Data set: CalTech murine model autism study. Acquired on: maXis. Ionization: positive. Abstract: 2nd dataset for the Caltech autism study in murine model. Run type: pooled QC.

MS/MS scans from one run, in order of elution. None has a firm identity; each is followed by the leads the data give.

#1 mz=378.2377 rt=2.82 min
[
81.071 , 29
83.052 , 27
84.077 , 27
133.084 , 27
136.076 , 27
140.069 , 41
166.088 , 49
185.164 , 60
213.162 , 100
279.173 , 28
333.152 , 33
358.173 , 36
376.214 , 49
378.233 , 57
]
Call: Fragments with one fitting formula: 136.076 C8H10NO+, 81.071 C6H9+. Possible markers: 136.076 (tyrosine immonium).

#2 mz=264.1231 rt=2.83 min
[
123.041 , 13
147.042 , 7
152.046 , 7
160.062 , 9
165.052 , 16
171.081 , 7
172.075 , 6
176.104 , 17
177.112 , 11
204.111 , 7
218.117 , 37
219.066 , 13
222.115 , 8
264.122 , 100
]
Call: Ion formula probably C14H18NO4+.

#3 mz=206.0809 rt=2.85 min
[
84.069 , 3
122.073 , 3
128.051 , 6
129.052 , 5
132.047 , 7
133.101 , 2
146.060 , 100 (C9H8NO+ loss of C2H4O2)
147.064 , 14
165.059 , 2
169.054 , 2
174.054 , 62 (C10H8NO2+ loss of CH4O)
175.063 , 4
198.111 , 4
206.080 , 54 (precursor)
]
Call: [M+H]+ of C11H11NO3; best candidate, uncertain: Methyl oxindole-3-acetate, COC(=O)CC1C(=O)Nc2ccccc21. Class: Indoles and derivatives. A better scan would help confirm this. Confidence 0.64.
Chance of each structure for C11H11NO3 [M+H]+: Methyl oxindole-3-acetate, COC(=O)CC1C(=O)Nc2ccccc21 (64%) | 2-(4-oxo-2,3-dihydro-1H-quinolin-2-yl)acetic acid, O=C(O)CC1CC(=O)c2ccccc2N1 (4%) | other (32%)

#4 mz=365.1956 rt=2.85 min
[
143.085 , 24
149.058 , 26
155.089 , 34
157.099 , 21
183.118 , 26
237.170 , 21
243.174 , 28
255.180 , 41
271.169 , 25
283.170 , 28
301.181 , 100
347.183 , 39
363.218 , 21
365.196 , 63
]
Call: Likely formula C20H28O6 ([M+H]+, ion C20H29O6+).

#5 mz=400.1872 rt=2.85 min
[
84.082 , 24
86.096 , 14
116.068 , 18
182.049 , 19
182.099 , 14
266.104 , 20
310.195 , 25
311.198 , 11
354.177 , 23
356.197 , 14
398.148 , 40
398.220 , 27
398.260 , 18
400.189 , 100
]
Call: Neutral losses: CO2 to 356.197. Fragments with one fitting formula: 86.096 C5H12N+. Possible markers: 86.096 (leucine or isoleucine immonium).

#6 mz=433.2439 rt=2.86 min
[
116.072 , 10
120.081 , 20 (C8H10N+)
137.060 , 10 (C8H9O2+)
177.101 , 17
205.094 , 8
228.066 , 14 (C13H10NO3+)
229.155 , 100 (C11H21N2O3+)
230.160 , 11
303.117 , 8
311.085 , 8
424.212 , 8
431.200 , 12
431.255 , 24
433.250 , 24 (precursor)
]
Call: Ion formula probably C22H33N4O5+. Confidence 0.65.

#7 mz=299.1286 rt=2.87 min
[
107.050 , 9 (C7H7O+)
119.087 , 10
133.064 , 31
145.063 , 9
147.063 , 8
161.059 , 13 (C10H9O2+)
179.072 , 26
205.084 , 10
263.107 , 15 (C18H15O2+ loss of 2 H2O)
281.118 , 100 (C18H17O3+ loss of H2O)
282.118 , 22
283.120 , 11
297.156 , 14
297.193 , 11
]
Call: Ion formula probably C18H19O4+. This ion alone may not settle the call. Confidence 0.70.

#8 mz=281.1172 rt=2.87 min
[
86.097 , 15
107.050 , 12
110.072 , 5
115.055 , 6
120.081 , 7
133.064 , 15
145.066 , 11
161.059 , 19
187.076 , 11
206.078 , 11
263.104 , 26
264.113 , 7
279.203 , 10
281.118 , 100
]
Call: Fragments with one fitting formula: 120.081 C8H10N+, 115.055 C9H7+, 107.050 C7H7O+, 86.097 C5H12N+. Possible markers: 120.081 (phenylalanine immonium), 86.097 (leucine or isoleucine immonium).

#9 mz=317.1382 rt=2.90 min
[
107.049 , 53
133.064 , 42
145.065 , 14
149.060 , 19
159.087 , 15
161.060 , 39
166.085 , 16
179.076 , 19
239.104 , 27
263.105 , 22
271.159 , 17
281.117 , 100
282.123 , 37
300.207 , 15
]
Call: Neutral losses: 2 H2O to 281.117. Fragments with one fitting formula: 107.049 C7H7O+.

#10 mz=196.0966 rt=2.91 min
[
117.058 , 2
122.098 , 2
134.098 , 3
150.092 , 100 (C9H12NO+ loss of CH2O2)
151.093 , 7
164.142 , 2
168.101 , 16 (C9H14NO2+ loss of CO)
169.106 , 2
175.030 , 1
177.026 , 2
177.129 , 2
178.084 , 5
179.088 , 3
196.096 , 13 (precursor)
]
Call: Likely formula C10H13NO3 ([M+H]+, ion C10H14NO3+). A better scan would help confirm this. Confidence 0.82.
Chance of each structure for C10H13NO3 [M+H]+: alpha-Methyl-m-tyrosine, CC(N)(Cc1cccc(O)c1)C(=O)O (12%) | other (88%)

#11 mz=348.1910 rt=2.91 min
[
95.060 , 9 (C5H7N2+)
120.080 , 9
159.117 , 9 (C12H15+)
174.102 , 16 (C10H12N3+)
268.179 , 14 (C14H24N2O3+•)
269.181 , 9
286.192 , 37 (C17H24N3O+ loss of CH2O3)
304.201 , 50 (C17H26N3O2+ loss of CO2)
305.197 , 12
311.134 , 9
330.135 , 6
346.193 , 12
346.259 , 7
348.190 , 100 (precursor)
]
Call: Likely formula C18H25N3O4 ([M+H]+, ion C18H26N3O4+). A better scan would help confirm this. Confidence 0.72.

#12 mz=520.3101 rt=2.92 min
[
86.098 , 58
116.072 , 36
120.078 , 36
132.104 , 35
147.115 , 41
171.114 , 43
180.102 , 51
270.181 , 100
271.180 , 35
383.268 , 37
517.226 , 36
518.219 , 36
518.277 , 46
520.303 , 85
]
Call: No confident match or formula.

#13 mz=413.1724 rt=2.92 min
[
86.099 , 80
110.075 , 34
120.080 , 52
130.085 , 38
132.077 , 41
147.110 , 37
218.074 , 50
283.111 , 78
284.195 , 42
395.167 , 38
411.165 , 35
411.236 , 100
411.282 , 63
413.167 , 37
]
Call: Ion formula probably C19H29N2O6S+. A better scan would help confirm this.

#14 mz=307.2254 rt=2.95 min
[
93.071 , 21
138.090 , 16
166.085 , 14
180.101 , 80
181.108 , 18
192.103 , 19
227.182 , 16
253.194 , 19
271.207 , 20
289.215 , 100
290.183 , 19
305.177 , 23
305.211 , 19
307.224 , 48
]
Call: Ion formula probably C19H31O3+. Some main peaks are unassigned, so the spectrum may be mixed.

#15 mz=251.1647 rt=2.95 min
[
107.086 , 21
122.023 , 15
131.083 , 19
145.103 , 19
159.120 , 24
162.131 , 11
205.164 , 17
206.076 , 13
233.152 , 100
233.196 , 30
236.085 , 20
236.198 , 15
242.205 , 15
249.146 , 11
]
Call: The ion is C15H23O3+. A better scan would help confirm this. Some main peaks are unassigned, so the spectrum may be mixed.
